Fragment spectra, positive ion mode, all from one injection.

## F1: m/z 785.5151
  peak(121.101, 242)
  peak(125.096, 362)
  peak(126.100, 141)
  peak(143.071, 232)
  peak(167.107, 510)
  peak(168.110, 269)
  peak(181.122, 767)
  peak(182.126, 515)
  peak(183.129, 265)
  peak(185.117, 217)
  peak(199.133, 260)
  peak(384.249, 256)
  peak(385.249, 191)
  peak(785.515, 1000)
By mass alone: 143.071 C7H11O3+, 125.096 C8H13O+, 121.101 C9H13+. It comes off at 11.8 min.

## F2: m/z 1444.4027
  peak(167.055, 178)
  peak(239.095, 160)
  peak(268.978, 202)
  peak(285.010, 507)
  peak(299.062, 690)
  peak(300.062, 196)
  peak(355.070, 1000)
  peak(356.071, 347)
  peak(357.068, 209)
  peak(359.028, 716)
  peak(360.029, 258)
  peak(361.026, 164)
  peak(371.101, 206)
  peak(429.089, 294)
Reads as siloxane background ion. Estimated probability 0.95. It comes off at 11.5 min.

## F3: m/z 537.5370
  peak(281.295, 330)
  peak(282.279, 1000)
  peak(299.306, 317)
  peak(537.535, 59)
Likely N-[2-(hexadecanoylamino)ethyl]hexadecanamide, CCCCCCCCCCCCCCCC(=O)NCCNC(=O)CCCCCCCCCCCCCCC or a close isomer (C34H68N2O2, [M+H]+). Class: Fatty Acyls. Estimated probability 0.73. It comes off at 11.7 min.
Ranked candidates for C34H68N2O2 [M+H]+: N-[2-(hexadecanoylamino)ethyl]hexadecanamide, CCCCCCCCCCCCCCCC(=O)NCCNC(=O)CCCCCCCCCCCCCCC: 73%; 2-hexyl-N-[2-(2-hexyldecanoylamino)ethyl]decanamide, CCCCCCCCC(CCCCCC)C(=O)NCCNC(=O)C(CCCCCC)CCCCCCCC: 4%; not listed: 23%

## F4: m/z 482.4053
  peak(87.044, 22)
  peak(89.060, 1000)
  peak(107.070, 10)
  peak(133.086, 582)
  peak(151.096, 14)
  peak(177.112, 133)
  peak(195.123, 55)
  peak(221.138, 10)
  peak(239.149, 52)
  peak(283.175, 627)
Likely formula C25H52O7 ([M+NH4]+, ion C25H56NO7+). Estimated probability 0.89. It comes off at 11.4 min.
Ranked candidates for C25H52O7 [M+NH4]+: CCCCCCCCCCCCCOCCOCCOCCOCCOCCOCCO: 27%; CCCCCCCCCCCC(C)OCCOCCOCCOCCOCCOCCO (in silico): 8%; not listed: 65%

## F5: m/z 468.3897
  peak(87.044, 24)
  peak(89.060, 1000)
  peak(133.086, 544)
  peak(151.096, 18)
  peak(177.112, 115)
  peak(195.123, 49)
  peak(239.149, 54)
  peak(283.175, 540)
Likely formula C24H50O7 ([M+NH4]+, ion C24H54NO7+). Estimated probability 0.84. It comes off at 11.6 min.
Ranked candidates for C24H50O7 [M+NH4]+: Hexaethylene glycol monododecyl ether, CCCCCCCCCCCCOCCOCCOCCOCCOCCOCCO: 38%; CCCCCCCCCCC(C)OCCOCCOCCOCCOCCOCCO (in silico): 5%; not listed: 57%

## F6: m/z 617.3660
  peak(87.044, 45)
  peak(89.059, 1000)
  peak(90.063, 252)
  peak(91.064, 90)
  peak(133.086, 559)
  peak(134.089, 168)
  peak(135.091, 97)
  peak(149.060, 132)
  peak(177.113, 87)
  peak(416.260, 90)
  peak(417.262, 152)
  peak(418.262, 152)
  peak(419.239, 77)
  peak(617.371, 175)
Tentative composition C33H54NaO9+. Estimated probability 0.66. It comes off at 11.5 min.

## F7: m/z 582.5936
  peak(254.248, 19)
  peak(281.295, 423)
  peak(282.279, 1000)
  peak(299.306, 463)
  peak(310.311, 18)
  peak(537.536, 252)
Losses from the precursor: C2H7N to 537.536. Tentatively N-[2-(hexadecanoylamino)ethyl]octadecanamide, CCCCCCCCCCCCCCCCCC(=O)NCCNC(=O)CCCCCCCCCCCCCCC or a related isomer (C36H72N2O2, [M+NH4]+). Estimated probability 0.65. It comes off at 11.6 min.
Ranked candidates for C36H72N2O2 [M+NH4]+: N-[2-(hexadecanoylamino)ethyl]octadecanamide, CCCCCCCCCCCCCCCCCC(=O)NCCNC(=O)CCCCCCCCCCCCCCC: 65%; not listed: 35%

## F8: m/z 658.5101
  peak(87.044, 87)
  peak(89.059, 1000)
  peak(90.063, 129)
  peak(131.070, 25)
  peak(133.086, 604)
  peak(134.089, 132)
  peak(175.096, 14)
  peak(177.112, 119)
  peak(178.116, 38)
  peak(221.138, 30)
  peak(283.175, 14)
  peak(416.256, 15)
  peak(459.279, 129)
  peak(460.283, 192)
Likely formula C33H68O11 ([M+NH4]+, ion C33H72NO11+). Class: Organooxygen compounds. Estimated probability 0.75. It comes off at 11.5 min.
Ranked candidates for C33H68O11 [M+NH4]+: CCCCCCCCCCCC(C)OCCOCCOCCOCCOCCOCCOCCOCCOCCOCCO: 21%; C13-Alcohol-10-ethoxylate, CCCCCCCCCCCCCOCCOCCOCCOCCOCCOCCOCCOCCOCCOCCO: 17%; not listed: 62%

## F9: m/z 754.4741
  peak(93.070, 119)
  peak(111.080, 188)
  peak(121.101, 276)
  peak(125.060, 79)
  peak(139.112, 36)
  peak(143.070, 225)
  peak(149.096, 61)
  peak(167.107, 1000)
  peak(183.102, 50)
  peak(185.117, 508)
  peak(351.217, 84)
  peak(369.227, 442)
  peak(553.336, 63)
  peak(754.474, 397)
[M+NH4]+ of C40H64O12, probably Nonactin, CC1CC2CCC(O2)C(C)C(=O)OC(C)CC2CCC(O2)C(C)C(=O)OC(C)CC2CCC(O2)C(C)C(=O)OC(C)CC2CCC(O2)C(C)C(=O)O1. Class: Macrolides and analogues. Estimated probability 0.77. It comes off at 11.5 min.
Ranked candidates for C40H64O12 [M+NH4]+: Nonactin, CC1CC2CCC(O2)C(C)C(=O)OC(C)CC2CCC(O2)C(C)C(=O)OC(C)CC2CCC(O2)C(C)C(=O)OC(C)CC2CCC(O2)C(C)C(=O)O1: 77%; not listed: 23%

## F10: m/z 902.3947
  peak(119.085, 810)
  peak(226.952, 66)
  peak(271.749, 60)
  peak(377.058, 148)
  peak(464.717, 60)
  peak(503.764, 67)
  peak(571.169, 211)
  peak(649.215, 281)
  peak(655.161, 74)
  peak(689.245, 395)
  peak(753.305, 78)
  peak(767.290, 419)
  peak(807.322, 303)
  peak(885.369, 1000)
Tentative composition C53H62NO8P2+. Estimated probability 0.58. It comes off at 11.5 min.

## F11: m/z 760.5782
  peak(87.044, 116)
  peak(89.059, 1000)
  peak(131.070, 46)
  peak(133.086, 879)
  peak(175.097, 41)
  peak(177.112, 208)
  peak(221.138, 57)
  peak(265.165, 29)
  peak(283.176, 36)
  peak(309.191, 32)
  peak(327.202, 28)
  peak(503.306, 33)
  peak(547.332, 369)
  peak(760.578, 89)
Likely formula C38H78O13 ([M+NH4]+, ion C38H82NO13+). Estimated probability 0.81. It comes off at 11.6 min.
Ranked candidates for C38H78O13 [M+NH4]+: CCCCCCCCCCCCCCOCCOCCOCCOCCOCCOCCOCCOCCOCCOCCOCCOCCO: 36%; CCCCCCCCCCCCC(C)OCCOCCOCCOCCOCCOCCOCCOCCOCCOCCOCCOCCO (in silico): 3%; not listed: 61%

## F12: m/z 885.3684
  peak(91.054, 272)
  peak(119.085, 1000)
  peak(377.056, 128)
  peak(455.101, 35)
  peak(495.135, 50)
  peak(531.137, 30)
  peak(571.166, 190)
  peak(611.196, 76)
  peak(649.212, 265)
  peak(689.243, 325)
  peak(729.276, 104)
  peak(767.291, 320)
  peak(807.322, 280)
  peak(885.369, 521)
Losses from the precursor: C6H6 to 807.322. Tentatively CC(C)(c1ccccc1)c1ccc(OP2(=O)OCC3(CO2)COP(=O)(Oc2ccc(C(C)(C)c4ccccc4)cc2C(C)(C)c2ccccc2)OC3)c(C(C)(C)c2ccccc2)c1 (C53H58O8P2, [M+H]+). Estimated probability 0.70. It comes off at 11.5 min.
Ranked candidates for C53H58O8P2 [M+H]+: CC(C)(c1ccccc1)c1ccc(OP2(=O)OCC3(CO2)COP(=O)(Oc2ccc(C(C)(C)c4ccccc4)cc2C(C)(C)c2ccccc2)OC3)c(C(C)(C)c2ccccc2)c1: 70%; not listed: 30%

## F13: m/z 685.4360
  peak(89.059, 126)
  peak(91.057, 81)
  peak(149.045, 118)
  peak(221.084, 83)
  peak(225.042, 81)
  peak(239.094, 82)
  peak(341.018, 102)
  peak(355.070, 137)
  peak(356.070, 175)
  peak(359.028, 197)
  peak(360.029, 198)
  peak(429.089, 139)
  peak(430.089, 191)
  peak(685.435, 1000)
Reads as siloxane background ion. Estimated probability 0.95. It comes off at 11.8 min.

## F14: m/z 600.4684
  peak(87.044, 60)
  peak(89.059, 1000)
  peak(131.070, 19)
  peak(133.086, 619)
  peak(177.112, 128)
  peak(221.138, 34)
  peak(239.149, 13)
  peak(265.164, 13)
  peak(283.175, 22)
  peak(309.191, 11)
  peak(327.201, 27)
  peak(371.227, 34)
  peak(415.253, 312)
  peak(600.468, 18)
Likely Polidocanol, CCCCCCCCCCCCOCCOCCOCCOCCOCCOCCOCCOCCOCCO or a close isomer (C30H62O10, [M+NH4]+). Estimated probability 0.86. It comes off at 11.5 min.
Ranked candidates for C30H62O10 [M+NH4]+: Polidocanol, CCCCCCCCCCCCOCCOCCOCCOCCOCCOCCOCCOCCOCCO: 86%; not listed: 14%

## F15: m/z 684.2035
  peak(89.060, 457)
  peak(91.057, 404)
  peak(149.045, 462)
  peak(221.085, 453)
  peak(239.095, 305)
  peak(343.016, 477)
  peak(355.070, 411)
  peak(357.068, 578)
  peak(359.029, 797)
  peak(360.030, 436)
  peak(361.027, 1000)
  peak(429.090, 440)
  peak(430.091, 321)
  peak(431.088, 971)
By mass alone: 89.060 C4H9O2+. It comes off at 11.8 min.

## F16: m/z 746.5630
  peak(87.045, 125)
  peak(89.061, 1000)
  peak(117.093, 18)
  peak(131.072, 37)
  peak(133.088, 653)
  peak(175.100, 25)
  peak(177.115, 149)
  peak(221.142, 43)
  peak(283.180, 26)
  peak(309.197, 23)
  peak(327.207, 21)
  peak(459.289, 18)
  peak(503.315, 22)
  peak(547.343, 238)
Tentative composition C37H80NO13+. It comes off at 11.5 min.

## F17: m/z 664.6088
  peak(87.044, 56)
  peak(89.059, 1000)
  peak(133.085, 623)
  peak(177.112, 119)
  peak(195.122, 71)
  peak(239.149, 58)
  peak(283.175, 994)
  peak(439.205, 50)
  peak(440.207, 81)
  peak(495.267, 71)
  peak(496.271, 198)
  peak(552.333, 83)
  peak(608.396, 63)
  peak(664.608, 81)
Tentative composition C38H82NO7+. Estimated probability 0.63. It comes off at 11.8 min.
Ranked candidates for C38H78O7 [M+NH4]+: CCCCCCCCCCCCCOCCOCCOCCOCCOCCOCCOCCCCCCCCCCCCC: 13%; CCCCCCCCCCCCCCCCCCCCCCCCCCOCCOCCOCCOCCOCCOCCO (in silico): 6%; not listed: 81%

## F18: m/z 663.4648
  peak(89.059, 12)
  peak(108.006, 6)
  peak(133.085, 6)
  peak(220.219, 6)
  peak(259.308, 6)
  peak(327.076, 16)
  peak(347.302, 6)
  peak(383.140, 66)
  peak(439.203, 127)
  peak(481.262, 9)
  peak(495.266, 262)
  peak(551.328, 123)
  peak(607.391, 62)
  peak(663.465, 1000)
Tentative composition C33H68NaO11+. This ion alone may not settle the call. It comes off at 11.8 min.

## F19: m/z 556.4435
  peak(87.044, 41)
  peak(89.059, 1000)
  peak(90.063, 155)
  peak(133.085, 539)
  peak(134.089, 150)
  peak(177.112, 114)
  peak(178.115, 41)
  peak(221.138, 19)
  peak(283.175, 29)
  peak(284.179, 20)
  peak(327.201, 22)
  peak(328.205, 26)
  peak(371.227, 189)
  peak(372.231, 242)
Likely Octaethylene glycol monododecyl ether, CCCCCCCCCCCCOCCOCCOCCOCCOCCOCCOCCOCCO or a close isomer (C28H58O9, [M+NH4]+). Estimated probability 0.73. It comes off at 11.7 min.
Ranked candidates for C28H58O9 [M+NH4]+: Octaethylene glycol monododecyl ether, CCCCCCCCCCCCOCCOCCOCCOCCOCCOCCOCCOCCO: 73%; not listed: 27%

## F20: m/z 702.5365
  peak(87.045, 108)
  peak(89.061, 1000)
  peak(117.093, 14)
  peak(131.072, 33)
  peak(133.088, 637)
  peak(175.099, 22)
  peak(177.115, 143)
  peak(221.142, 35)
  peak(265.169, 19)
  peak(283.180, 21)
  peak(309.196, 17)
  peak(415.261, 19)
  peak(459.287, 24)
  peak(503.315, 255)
Tentative composition C35H76NO12+. It comes off at 11.6 min.

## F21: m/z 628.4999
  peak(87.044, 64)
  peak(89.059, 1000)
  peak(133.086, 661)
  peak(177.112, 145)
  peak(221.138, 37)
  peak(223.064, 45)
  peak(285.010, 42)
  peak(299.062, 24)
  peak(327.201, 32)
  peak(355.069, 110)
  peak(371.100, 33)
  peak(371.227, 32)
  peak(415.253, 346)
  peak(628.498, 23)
Tentatively CCCCCCCCCCCCCCOCCOCCOCCOCCOCCOCCOCCOCCOCCO or a related isomer (C32H66O10, [M+NH4]+). Estimated probability 0.64. It comes off at 11.6 min.
Ranked candidates for C32H66O10 [M+NH4]+: CCCCCCCCCCCCCCOCCOCCOCCOCCOCCOCCOCCOCCOCCO: 64%; not listed: 36%

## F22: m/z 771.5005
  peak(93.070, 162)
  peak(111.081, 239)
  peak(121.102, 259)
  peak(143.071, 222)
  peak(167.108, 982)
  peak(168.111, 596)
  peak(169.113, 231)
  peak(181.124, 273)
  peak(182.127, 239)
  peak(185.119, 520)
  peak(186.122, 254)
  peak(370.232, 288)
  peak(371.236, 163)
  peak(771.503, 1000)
Tentative composition C40H71N2O12+. This ion alone may not settle the call. It comes off at 11.7 min.

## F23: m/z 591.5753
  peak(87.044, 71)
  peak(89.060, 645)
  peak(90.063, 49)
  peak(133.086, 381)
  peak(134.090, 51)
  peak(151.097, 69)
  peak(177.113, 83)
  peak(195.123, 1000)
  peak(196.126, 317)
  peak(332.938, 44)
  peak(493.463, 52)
By mass alone: 151.097 C6H15O4+, 133.086 C6H13O3+, 89.060 C4H9O2+, 87.044 C4H7O2+. It comes off at 11.7 min.

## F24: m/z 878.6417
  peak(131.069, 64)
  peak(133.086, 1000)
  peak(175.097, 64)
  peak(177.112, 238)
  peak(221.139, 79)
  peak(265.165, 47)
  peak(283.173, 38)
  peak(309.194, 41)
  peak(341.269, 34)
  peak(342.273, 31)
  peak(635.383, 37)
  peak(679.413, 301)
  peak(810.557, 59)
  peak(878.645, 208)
Tentative composition C43H92NO16+. Estimated probability 0.61. It comes off at 11.6 min.
Ranked candidates for C43H88O16 [M+NH4]+: CCCCCCCCCCCCCOCCOCCOCCOCCOCCOCCOCCOCCOCCOCCOCCOCCOCCOCCOCCO: 32%; not listed: 68%

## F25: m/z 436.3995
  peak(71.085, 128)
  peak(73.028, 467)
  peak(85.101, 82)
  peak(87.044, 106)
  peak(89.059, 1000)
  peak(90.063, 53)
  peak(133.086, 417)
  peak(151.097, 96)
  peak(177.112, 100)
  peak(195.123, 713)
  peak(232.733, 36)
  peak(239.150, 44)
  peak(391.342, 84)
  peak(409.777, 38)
Tentatively 2-[2-[2-(2-hexadecoxyethoxy)ethoxy]ethoxy]ethanol, CCCCCCCCCCCCCCCCOCCOCCOCCOCCO or a related isomer (C24H50O5, [M+NH4]+). Estimated probability 0.65. It comes off at 11.7 min.
Ranked candidates for C24H50O5 [M+NH4]+: 2-[2-[2-(2-hexadecoxyethoxy)ethoxy]ethoxy]ethanol, CCCCCCCCCCCCCCCCOCCOCCOCCOCCO: 65%; not listed: 35%

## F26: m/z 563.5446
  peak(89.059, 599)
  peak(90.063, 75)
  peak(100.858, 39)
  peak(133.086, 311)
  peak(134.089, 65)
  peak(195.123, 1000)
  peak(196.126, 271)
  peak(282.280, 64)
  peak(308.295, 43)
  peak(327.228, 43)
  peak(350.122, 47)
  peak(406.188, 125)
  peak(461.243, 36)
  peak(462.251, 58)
By mass alone: 133.086 C6H13O3+, 89.059 C4H9O2+. It comes off at 11.7 min.

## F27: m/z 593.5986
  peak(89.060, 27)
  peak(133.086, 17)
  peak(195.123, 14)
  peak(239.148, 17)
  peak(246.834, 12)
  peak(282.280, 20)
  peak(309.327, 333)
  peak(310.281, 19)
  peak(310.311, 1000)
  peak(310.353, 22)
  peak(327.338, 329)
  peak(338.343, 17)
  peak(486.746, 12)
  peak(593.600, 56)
Likely CCCCCCCCCCCCCCCCCC(=O)NCCNC(=O)CCCCCCCCCCCCCCCCC or a close isomer (C38H76N2O2, [M+H]+). Estimated probability 0.74. It comes off at 11.8 min.
Ranked candidates for C38H76N2O2 [M+H]+: CCCCCCCCCCCCCCCCCC(=O)NCCNC(=O)CCCCCCCCCCCCCCCCC: 74%; not listed: 26%

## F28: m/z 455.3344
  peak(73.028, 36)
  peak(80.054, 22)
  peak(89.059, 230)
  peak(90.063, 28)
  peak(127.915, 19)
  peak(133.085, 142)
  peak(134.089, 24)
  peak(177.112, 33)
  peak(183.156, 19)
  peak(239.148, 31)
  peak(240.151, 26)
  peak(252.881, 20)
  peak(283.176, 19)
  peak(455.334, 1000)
By mass alone: 133.085 C6H13O3+, 89.059 C4H9O2+, 73.028 C3H5O2+. Formula candidates: C24H48NaO6+ (score 0.15, explains 60%). It comes off at 11.7 min.

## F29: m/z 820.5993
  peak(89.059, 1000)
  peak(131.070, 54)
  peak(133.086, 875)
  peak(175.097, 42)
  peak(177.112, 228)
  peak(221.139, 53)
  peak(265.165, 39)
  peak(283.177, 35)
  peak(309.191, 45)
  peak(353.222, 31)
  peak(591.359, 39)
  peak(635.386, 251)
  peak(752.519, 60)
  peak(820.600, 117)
By mass alone: 133.086 C6H13O3+, 131.070 C6H11O3+, 89.059 C4H9O2+. It comes off at 11.6 min.

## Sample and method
Species: Amycolatopsis japonicum
Acquired on: Orbitrap ID-X
Study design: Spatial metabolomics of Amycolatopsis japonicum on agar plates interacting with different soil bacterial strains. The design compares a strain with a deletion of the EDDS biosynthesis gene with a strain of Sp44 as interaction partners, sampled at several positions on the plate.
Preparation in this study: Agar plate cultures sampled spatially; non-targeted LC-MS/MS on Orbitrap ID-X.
Setting: agar plate
Title: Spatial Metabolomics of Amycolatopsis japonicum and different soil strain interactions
Tags: Amycolatopsis japonicum, Soil bacteria, Metabolic interaction
